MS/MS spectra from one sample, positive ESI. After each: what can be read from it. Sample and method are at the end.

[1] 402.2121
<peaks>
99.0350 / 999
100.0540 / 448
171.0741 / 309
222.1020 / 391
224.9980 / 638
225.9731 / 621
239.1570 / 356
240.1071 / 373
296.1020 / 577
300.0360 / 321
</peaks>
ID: Best ion formula, uncertain: C19H32NO8+. A better scan would help confirm this. Much of the strong signal is not assigned to this ion. Elutes at 31 s.

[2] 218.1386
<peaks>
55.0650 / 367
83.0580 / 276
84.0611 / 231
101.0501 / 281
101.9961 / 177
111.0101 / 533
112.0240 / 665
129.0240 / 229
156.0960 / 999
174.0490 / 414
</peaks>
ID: Best ion formula, uncertain: C10H20NO4+. Much of the strong signal is not assigned to this ion. Elutes at 31 s.

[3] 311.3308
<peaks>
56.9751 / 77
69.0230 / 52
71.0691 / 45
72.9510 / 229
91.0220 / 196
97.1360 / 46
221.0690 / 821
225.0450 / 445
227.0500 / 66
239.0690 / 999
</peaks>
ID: Reads as siloxane background ion. A better scan would help confirm this. Elutes at 31 s.

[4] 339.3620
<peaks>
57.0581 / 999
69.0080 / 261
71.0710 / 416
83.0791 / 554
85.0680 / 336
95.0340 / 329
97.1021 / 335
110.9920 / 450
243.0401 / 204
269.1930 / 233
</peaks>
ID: No formula scored well. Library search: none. Elutes at 31 s.

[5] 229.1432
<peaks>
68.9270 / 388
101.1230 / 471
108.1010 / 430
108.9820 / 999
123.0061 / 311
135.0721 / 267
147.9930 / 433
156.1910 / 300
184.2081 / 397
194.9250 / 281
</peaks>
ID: Best ion formula, uncertain: C12H21O4+. This ion alone may not settle the call. Much of the strong signal is not assigned to this ion. Elutes at 32 s.

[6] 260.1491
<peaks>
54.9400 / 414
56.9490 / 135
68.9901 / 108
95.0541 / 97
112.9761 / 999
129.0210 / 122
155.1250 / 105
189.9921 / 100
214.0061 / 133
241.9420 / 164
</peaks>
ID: Best ion formula, uncertain: C12H22NO5+. A better scan would help confirm this. Much of the strong signal is not assigned to this ion. Elutes at 32 s.

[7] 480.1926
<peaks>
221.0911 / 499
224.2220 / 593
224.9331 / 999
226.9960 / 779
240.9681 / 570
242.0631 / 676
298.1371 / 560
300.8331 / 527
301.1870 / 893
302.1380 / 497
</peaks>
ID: No formula scored well. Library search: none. Elutes at 32 s.

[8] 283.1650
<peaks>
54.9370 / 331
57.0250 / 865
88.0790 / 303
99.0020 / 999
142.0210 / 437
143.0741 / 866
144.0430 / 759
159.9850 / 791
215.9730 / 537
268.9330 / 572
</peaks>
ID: Best ion formula, uncertain: C14H23N2O4+. A better scan would help confirm this. Much of the strong signal is not assigned to this ion. Elutes at 32 s.

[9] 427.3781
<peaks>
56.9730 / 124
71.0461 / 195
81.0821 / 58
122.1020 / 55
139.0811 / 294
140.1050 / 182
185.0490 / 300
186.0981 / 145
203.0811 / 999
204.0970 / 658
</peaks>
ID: Ion formula C26H51O4+; adduct and structure open. A better scan would help confirm this. Much of the strong signal is not assigned to this ion. Elutes at 32 s.

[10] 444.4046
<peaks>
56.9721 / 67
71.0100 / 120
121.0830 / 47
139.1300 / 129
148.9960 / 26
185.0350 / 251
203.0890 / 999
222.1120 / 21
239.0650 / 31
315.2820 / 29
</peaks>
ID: Best ion formula, uncertain: C26H54NO4+. A better scan would help confirm this. Much of the strong signal is not assigned to this ion. Elutes at 32 s.

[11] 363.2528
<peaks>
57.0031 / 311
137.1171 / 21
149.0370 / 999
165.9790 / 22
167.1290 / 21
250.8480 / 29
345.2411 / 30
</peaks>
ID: Best ion formula, uncertain: C22H35O4+. A better scan would help confirm this. Much of the strong signal is not assigned to this ion. Elutes at 32 s.

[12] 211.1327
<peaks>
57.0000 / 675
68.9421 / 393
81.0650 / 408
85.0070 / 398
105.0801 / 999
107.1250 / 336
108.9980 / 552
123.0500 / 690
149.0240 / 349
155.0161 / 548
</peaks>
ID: Best ion formula, uncertain: C12H19O3+. Much of the strong signal is not assigned to this ion. Elutes at 32 s.

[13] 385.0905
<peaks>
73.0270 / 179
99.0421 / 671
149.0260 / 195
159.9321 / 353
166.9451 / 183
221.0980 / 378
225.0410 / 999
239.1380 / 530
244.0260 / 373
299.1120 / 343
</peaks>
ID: Reads as siloxane background ion. A better scan would help confirm this. Elutes at 32 s.

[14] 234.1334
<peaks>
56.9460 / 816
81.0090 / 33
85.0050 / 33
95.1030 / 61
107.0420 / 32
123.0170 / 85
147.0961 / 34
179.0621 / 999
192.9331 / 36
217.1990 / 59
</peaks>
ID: Best ion formula, uncertain: C10H20NO5+. A better scan would help confirm this. Much of the strong signal is not assigned to this ion. Elutes at 32 s.

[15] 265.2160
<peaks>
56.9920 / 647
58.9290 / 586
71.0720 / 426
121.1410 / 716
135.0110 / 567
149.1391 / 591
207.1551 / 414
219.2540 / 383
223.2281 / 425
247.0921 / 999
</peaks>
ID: No formula scored well. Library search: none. Elutes at 33 s.

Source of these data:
Organism or sample type: Homo sapiens
Mass spectrometer: Orbitrap Eclipse
Sample: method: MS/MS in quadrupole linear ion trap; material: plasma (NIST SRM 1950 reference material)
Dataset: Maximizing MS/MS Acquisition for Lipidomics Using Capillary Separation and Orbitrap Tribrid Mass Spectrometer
